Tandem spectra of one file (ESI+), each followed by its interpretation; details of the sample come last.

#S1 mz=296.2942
1) 57.0706 ... 9 = C4H9+
2) 67.0548 ... 3 = C5H7+
3) 69.0705 ... 15 = C5H9+
4) 71.0862 ... 8 = C5H11+
5) 72.0450 ... 5 = C3H6NO+
6) 81.0704 ... 7 = C6H9+
7) 83.0861 ... 21 = C6H11+
8) 85.1015 ... 3 = C6H13+
9) 95.0859 ... 13 = C7H11+
10) 97.0650 ... 4 = C6H9O+ (loss of C13H29N)
11) 97.1016 ... 13 = C7H13+ (loss of C12H25NO)
12) 100.0760 ... 8 = C5H10NO+ (loss of C14H28)
13) 107.0858 ... 3 = C8H11+ (loss of C11H27NO)
14) 109.1015 ... 6 = C8H13+ (loss of C11H25NO)
15) 111.1170 ... 9 = C8H15+ (loss of C11H23NO)
16) 114.0915 ... 9 = C6H12NO+ (loss of C13H26)
17) 121.1013 ... 6 = C9H13+ (loss of C10H25NO)
18) 125.0960 ... 7 = C8H13O+ (loss of C11H25N)
19) 135.1168 ... 10 = C10H15+ (loss of C9H23NO)
20) 142.1229 ... 3 = C8H16NO+ (loss of C11H22)
21) 149.1325 ... 6 = C11H17+ (loss of C8H21NO)
22) 153.1274 ... 4 = C10H17O+ (loss of C9H21N)
23) 226.2157 ... 3
24) 250.1096 ... 3
25) 254.2833 ... 3
26) 261.2580 ... 14 = C19H33+ (loss of H2O + NH3)
27) 279.2680 ... 17 = C19H35O+ (loss of NH3)
28) 296.2946 ... 100 = C19H38NO+ (precursor)
Annotation: Tentatively the lipid FA 19:1 amide (C19H37NO, [M+H]+). tR 12.0 min.

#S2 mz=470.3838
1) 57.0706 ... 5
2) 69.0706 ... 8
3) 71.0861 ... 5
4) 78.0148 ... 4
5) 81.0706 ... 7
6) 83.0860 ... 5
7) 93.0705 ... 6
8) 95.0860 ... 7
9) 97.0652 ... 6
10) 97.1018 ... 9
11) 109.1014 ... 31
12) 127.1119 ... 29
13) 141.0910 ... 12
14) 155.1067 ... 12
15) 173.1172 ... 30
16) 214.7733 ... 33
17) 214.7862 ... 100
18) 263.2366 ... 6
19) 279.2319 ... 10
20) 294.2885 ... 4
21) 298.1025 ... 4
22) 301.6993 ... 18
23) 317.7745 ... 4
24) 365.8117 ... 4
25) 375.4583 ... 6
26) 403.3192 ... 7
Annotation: By mass alone: 173.1172 C9H17O3+, 155.1067 C9H15O2+, 141.0910 C8H13O2+, 127.1119 C8H15O+, 109.1014 C8H13+, 97.1018 C7H13+, 97.0652 C6H9O+, 95.0860 C7H11+. Formula: undetermined. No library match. tR 11.7 min.

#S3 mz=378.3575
1) 57.0706 ... 94 = C4H9+
2) 59.0499 ... 32 = C3H7O+
3) 69.0704 ... 4
4) 71.0862 ... 100 = C5H11+
5) 83.0860 ... 5 = C6H11+
6) 85.1017 ... 79 = C6H13+
7) 97.1017 ... 5 = C7H13+
8) 99.1172 ... 9 = C7H15+
9) 111.1174 ... 4
10) 113.1330 ... 6 = C8H17+
11) 117.0911 ... 13 = C6H13O2+
12) 121.1014 ... 3
13) 138.1276 ... 7
14) 149.0233 ... 3
15) 169.1949 ... 8 = C12H25+
16) 227.2365 ... 10
17) 285.2787 ... 15 = C18H37O2+ (loss of C3H11NO2)
18) 301.6936 ... 14
19) 337.3292 ... 3
20) 360.2893 ... 5
21) 361.3309 ... 12 = C21H45O4+ (loss of NH3)
Annotation: [M+NH4]+ of C21H44O4; a weak lead is 1-[1-(1-dodecoxypropan-2-yloxy)propan-2-yloxy]propan-2-ol, CCCCCCCCCCCCOCC(C)OCC(C)OCC(C)O or something close to it. tR 11.9 min.
Structure candidates for C21H44O4 [M+NH4]+, most likely first: 1-[1-(1-dodecoxypropan-2-yloxy)propan-2-yloxy]propan-2-ol, CCCCCCCCCCCCOCC(C)OCC(C)OCC(C)O (0.68); 2-[2-(2-dodecoxypropoxy)propoxy]propan-1-ol, CCCCCCCCCCCCOC(C)COC(C)COC(C)CO (0.08); not listed (0.24)

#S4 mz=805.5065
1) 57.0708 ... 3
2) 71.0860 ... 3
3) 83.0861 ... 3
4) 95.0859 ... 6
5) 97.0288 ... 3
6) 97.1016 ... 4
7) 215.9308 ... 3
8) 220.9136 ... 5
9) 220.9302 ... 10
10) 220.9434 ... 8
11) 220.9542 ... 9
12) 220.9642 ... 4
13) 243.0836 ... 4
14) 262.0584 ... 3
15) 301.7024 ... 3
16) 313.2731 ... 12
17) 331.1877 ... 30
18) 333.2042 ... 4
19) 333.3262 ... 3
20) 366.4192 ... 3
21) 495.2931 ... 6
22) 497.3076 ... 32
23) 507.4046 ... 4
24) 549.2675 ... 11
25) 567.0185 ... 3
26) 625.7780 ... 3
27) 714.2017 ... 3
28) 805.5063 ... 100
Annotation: By mass alone: 97.1016 C7H13+, 97.0288 C5H5O2+, 95.0859 C7H11+, 83.0861 C6H11+, 71.0860 C5H11+. Formula: undetermined. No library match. tR 11.9 min.

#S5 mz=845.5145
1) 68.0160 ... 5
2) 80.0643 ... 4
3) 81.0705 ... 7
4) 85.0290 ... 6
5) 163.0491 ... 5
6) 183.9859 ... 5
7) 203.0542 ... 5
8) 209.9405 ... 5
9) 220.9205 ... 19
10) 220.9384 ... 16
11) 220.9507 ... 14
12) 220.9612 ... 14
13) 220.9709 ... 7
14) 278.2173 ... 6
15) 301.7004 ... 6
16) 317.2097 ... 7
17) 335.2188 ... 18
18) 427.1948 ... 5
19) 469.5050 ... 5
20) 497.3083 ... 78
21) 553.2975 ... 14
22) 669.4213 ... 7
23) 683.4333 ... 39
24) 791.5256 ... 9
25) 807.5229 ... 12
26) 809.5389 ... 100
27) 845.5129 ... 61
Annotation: Losses from the precursor: HCl to 809.5389. By mass alone: 85.0290 C4H5O2+. Formula: undetermined. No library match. tR 12.0 min.

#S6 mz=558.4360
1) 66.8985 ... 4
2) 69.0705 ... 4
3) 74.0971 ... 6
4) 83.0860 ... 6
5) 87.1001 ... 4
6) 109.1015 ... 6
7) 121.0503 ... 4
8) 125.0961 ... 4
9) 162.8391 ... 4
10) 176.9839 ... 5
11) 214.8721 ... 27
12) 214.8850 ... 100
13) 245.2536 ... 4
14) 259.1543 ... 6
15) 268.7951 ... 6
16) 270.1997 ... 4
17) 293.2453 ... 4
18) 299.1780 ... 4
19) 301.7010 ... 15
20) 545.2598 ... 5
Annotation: By mass alone: 109.1015 C8H13+, 83.0860 C6H11+. Formula: undetermined. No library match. tR 11.7 min.

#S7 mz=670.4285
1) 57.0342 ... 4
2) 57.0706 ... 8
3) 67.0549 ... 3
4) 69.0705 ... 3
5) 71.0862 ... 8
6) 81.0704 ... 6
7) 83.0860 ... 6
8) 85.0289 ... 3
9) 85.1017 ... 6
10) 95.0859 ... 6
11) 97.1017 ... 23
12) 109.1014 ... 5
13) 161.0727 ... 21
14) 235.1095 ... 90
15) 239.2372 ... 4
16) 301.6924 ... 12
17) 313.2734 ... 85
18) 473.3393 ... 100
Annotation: Candidate ion formulas, none certain: C32H65NO11P+ (75% of fragment height). Assuming C32H65NO11P+: main product ions: 473.3393 C26H50O5P+, 313.2734 C19H37O3+, 239.2372 C16H31O+, 235.1095 C10H20O4P+, 109.1014 C8H13+, 97.1017 C7H13+, 95.0859 C7H11+, 85.1017 C6H13+, 83.0860 C6H11+, 81.0704 C6H9+, 71.0862 C5H11+, 57.0706 C4H9+. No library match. tR 11.9 min.

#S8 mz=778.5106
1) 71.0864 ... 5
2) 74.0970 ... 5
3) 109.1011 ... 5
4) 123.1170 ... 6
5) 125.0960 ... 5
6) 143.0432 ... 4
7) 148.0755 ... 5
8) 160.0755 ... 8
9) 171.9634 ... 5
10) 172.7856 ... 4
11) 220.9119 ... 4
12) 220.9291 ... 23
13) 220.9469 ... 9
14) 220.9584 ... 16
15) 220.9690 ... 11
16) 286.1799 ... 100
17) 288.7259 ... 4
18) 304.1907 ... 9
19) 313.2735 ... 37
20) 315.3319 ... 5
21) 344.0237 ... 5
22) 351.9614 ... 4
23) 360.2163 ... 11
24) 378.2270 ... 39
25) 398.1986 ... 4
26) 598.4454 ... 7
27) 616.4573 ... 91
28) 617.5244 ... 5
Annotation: By mass alone: 160.0755 C10H10NO+, 123.1170 C9H15+, 109.1011 C8H13+. Formula: undetermined. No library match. tR 12.0 min.

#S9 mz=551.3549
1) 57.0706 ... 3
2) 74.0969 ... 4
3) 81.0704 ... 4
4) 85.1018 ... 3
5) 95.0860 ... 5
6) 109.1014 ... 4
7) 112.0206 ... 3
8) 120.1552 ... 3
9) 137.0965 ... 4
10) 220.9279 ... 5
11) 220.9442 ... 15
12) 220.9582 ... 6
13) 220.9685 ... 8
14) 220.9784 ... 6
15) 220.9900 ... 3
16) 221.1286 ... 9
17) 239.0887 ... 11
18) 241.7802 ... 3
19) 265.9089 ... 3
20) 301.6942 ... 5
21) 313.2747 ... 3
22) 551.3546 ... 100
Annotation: The ion is C29H52NaO8+. Another ion of the same compound would help confirm this. tR 11.7 min.

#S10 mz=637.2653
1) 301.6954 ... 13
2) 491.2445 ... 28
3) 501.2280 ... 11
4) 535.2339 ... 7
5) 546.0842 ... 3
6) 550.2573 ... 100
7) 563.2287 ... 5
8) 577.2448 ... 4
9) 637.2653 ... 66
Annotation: Candidate ion formulas, none certain: C35H41O11+ (61% of fragment height). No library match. tR 11.7 min.

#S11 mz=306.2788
1) 57.0706 ... 2 = C4H9+
2) 71.0862 ... 1 = C5H11+
3) 85.1018 ... 1
4) 110.0603 ... 24 = C6H8NO+ (loss of C14H28)
5) 124.0758 ... 10 = C7H10NO+ (loss of C13H26)
6) 306.2784 ... 100 = C20H36NO+ (precursor)
Annotation: [M+H]+ of C20H35NO; a weak lead is 4-(tetradecylamino)phenol, CCCCCCCCCCCCCCNc1ccc(O)cc1 or something close to it. Likely class: Organonitrogen compounds. tR 11.8 min.
Structure candidates for C20H35NO [M+H]+, most likely first: 4-(tetradecylamino)phenol, CCCCCCCCCCCCCCNc1ccc(O)cc1 (0.62); CCCCCCCCCCCCCNc1ccc(OC)cc1 (0.09); 4-(12-methyltridecylamino)phenol, CC(C)CCCCCCCCCCCNc1ccc(O)cc1 (0.08); not listed (0.21)

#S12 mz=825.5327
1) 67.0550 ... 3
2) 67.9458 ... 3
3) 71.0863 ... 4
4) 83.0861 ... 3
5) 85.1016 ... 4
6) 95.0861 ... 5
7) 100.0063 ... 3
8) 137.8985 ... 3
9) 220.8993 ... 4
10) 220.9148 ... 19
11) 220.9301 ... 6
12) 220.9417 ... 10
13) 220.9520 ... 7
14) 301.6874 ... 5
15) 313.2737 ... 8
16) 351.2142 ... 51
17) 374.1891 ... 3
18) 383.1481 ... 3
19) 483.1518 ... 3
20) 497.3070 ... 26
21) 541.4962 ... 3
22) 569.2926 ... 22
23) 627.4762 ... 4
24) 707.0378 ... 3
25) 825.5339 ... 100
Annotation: By mass alone: 95.0861 C7H11+, 85.1016 C6H13+, 83.0861 C6H11+. Formula: undetermined. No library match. tR 11.7 min.

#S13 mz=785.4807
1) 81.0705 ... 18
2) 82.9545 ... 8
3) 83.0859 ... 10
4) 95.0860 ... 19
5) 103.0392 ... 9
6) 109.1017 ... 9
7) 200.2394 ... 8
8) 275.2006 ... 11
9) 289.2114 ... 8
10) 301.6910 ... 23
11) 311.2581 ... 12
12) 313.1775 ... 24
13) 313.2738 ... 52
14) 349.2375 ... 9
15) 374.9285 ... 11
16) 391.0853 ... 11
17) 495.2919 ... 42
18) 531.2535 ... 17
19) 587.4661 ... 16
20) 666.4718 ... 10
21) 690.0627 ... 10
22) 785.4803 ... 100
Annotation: By mass alone: 109.1017 C8H13+, 103.0392 C4H7O3+, 95.0860 C7H11+, 83.0859 C6H11+, 81.0705 C6H9+. Formula: undetermined. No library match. tR 11.8 min.

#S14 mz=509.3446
1) 53.0370 ... 2
2) 57.0704 ... 2 = C4H9+
3) 81.0705 ... 2 = C6H9+
4) 93.0703 ... 2 = C7H9+
5) 95.0858 ... 3 = C7H11+
6) 122.8810 ... 2
7) 197.0782 ... 5 = C8H14NaO4+
8) 276.0966 ... 1
9) 301.6920 ... 9
10) 497.4219 ... 1
11) 509.3445 ... 100 = C27H50NaO7+ (precursor)
Annotation: The ion is C27H50NaO7+. Likely class: Glycerolipids. Another ion of the same compound would help confirm this. tR 11.9 min.

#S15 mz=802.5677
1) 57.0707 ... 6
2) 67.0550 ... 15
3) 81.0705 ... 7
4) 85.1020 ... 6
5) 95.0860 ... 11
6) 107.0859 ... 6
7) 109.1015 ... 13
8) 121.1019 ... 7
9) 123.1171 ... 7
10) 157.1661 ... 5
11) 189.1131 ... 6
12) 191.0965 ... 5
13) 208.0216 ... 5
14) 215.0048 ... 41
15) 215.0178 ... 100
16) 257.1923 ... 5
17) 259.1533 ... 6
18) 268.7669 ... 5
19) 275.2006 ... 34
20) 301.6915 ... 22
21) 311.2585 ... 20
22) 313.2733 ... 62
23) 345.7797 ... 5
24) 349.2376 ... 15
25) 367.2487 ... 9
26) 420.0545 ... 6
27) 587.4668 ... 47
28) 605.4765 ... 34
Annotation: By mass alone: 123.1171 C9H15+, 109.1015 C8H13+, 107.0859 C8H11+, 95.0860 C7H11+. Formula: undetermined. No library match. tR 11.8 min.

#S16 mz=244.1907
1) 55.0550 ... 16 = C4H7+ (loss of C9H19NO3)
2) 57.0706 ... 11 = C4H9+ (loss of C9H17NO3)
3) 67.0550 ... 13 = C5H7+ (loss of C8H19NO3)
4) 69.0706 ... 23 = C5H9+ (loss of C8H17NO3)
5) 71.0496 ... 7 = C4H7O+ (loss of C9H19NO2)
6) 71.0862 ... 10 = C5H11+ (loss of C8H15NO3)
7) 81.0705 ... 57 = C6H9+ (loss of C7H17NO3)
8) 83.0861 ... 54 = C6H11+ (loss of C7H15NO3)
9) 93.0705 ... 9 = C7H9+ (loss of C6H17NO3)
10) 95.0861 ... 23 = C7H11+ (loss of C6H15NO3)
11) 97.1016 ... 51 = C7H13+ (loss of C6H13NO3)
12) 99.0808 ... 8 = C6H11O+ (loss of C7H15NO2)
13) 107.0495 ... 48 = C7H7O+ (loss of C6H19NO2)
14) 107.0859 ... 19 = C8H11+ (loss of C5H15NO3)
15) 111.0807 ... 15 = C7H11O+ (loss of C6H15NO2)
16) 111.1171 ... 6 = C8H15+ (loss of C5H11NO3)
17) 114.0920 ... 7 = C6H12NO+ (loss of C7H14O2)
18) 121.1013 ... 32 = C9H13+ (loss of C4H13NO3)
19) 138.0912 ... 28
20) 163.1482 ... 100 = C12H19+ (loss of CH7NO3)
21) 178.9599 ... 7
22) 180.1747 ... 11 = C12H22N+ (loss of CH2O2 + H2O)
23) 181.1588 ... 84 = C12H21O+ (loss of CH5NO2)
24) 198.1856 ... 13 = C12H24NO+ (loss of CH2O2)
25) 216.1245 ... 6
26) 226.1801 ... 49 = C13H24NO2+ (loss of H2O)
27) 227.1646 ... 12 = C13H23O3+ (loss of NH3)
28) 244.1910 ... 33 = C13H26NO3+ (precursor)
Annotation: Likely formula C13H25NO3 ([M+H]+, ion C13H26NO3+). tR 11.7 min.
Structure candidates for C13H25NO3 [M+H]+, most likely first: 13-amino-13-oxotridecanoic acid, NC(=O)CCCCCCCCCCCC(=O)O (in silico) (0.13); not listed (0.87)

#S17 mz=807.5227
1) 57.0706 ... 4 = C4H9+
2) 66.0038 ... 4
3) 75.0784 ... 4
4) 85.0288 ... 4 = C4H5O2+
5) 109.1016 ... 4 = C8H13+
6) 142.0795 ... 4
7) 147.0397 ... 4
8) 219.0519 ... 4
9) 243.9346 ... 4
10) 294.1690 ... 5
11) 301.7023 ... 12
12) 313.2740 ... 16 = C19H37O3+
13) 333.2034 ... 23 = C18H30NaO4+
14) 495.2932 ... 5 = C25H44NaO8+
15) 497.3085 ... 39 = C25H46NaO8+
16) 551.2819 ... 19 = C27H44NaO10+
17) 590.6908 ... 4
18) 615.2695 ... 5
19) 727.6167 ... 4
20) 807.5228 ... 100 = C43H76NaO12+ (precursor)
Annotation: Tentative composition C43H76NaO12+. tR 11.8 min.

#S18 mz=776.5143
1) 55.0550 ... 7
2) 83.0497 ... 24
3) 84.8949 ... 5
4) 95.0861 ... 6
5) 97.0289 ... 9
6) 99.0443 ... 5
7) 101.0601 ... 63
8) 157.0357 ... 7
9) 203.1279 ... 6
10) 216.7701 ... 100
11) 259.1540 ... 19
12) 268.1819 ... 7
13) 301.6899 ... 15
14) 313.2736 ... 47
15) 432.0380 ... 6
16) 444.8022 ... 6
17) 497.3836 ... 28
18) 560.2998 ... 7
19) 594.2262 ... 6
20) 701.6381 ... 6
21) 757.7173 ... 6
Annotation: By mass alone: 101.0601 C5H9O2+, 99.0443 C5H7O2+, 97.0289 C5H5O2+, 95.0861 C7H11+, 83.0497 C5H7O+. Formula: undetermined. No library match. tR 11.9 min.

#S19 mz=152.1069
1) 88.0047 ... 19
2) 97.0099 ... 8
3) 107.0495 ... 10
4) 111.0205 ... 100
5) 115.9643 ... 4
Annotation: Tentative composition C9H14NO+. Much of the strong signal is not assigned to this ion. tR 12.0 min.

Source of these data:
Species named by the depositors: Synechococcus and Environmental
MS platform: Q-Exactive HF
Preparation in this study: DOM extracted on PPL solid phase; LC-MS/MS on Q-Exactive HF in positive mode, data-dependent MS2.
Study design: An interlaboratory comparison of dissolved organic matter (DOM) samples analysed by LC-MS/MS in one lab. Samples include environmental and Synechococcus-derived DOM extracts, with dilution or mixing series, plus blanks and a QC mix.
Method: Q-Exactive HF, positive mode, MS2
Title: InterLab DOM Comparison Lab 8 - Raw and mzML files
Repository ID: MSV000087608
